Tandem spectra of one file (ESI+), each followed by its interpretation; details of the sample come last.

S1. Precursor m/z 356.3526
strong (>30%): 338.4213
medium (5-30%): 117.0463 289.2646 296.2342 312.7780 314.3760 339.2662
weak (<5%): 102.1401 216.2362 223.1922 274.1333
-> The ion is C22H46NO2+. Some main peaks are unassigned, so the spectrum may be mixed. Retention 27.7 min.

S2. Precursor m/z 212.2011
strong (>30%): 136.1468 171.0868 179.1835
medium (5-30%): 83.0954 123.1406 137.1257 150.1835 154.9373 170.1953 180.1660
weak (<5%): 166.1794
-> Best ion formula, uncertain: C13H26NO+. Some main peaks are unassigned, so the spectrum may be mixed. Retention 27.7 min.

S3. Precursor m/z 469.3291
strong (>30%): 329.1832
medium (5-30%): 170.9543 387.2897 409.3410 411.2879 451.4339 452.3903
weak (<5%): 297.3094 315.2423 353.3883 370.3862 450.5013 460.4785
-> Best ion formula, uncertain: C28H46NaO4+. This scan alone may not settle the call. Some main peaks are unassigned, so the spectrum may be mixed. Retention 27.7 min.

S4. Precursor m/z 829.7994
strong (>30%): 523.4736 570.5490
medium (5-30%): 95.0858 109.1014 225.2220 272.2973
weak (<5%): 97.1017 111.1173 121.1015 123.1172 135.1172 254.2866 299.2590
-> By mass alone: 109.1014 C8H13+, 95.0858 C7H11+. Retention 27.7 min.

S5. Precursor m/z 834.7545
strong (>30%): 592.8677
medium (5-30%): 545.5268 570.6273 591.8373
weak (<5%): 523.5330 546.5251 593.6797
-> The ion is C52H100NO6+. This scan alone may not settle the call. Some main peaks are unassigned, so the spectrum may be mixed. Retention 27.7 min.

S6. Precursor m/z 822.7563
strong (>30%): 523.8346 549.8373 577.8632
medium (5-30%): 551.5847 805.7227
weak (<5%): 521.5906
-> Best ion formula, uncertain: C51H100NO6+. Some main peaks are unassigned, so the spectrum may be mixed. Retention 27.8 min.

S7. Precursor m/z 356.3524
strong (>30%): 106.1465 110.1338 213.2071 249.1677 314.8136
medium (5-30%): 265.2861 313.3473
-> The ion is C22H46NO2+. Retention 27.8 min.

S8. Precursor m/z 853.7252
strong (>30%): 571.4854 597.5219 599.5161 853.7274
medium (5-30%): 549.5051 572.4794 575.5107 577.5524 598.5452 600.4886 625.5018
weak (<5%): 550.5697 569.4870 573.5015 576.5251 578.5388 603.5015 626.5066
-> The ion is C53H98NaO6+. This scan alone may not settle the call. Retention 27.8 min.

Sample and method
Organism or sample type: Homo sapiens
Instrument: LTQ Orbitrap Velos
This injection: material: cells; treatment: viral protein N plasmid; time: 48 h; strain: HEK293T
Study: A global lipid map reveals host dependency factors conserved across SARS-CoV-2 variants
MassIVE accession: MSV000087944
